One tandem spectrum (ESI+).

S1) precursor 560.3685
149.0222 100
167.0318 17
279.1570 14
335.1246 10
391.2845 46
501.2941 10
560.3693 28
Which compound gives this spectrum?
A weak lead: LPC 19:0, C27H56NO7P, [M+Na]+. Another ion of the same compound would help confirm this. RT = 2.8 min.
Peak formulas, by exact mass: 560.3693 C27H56NNaO7P+ (precursor); 501.2941 C24H47NaO7P+ loss of C3H9N; 391.2845 C24H39O4+; 335.1246 C12H25NaO7P+; 149.0222 C8H5O3+

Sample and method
Organism: Mus musculus
This injection: method: QTOF positive mode; material: lipid standards; run type: standard
Title: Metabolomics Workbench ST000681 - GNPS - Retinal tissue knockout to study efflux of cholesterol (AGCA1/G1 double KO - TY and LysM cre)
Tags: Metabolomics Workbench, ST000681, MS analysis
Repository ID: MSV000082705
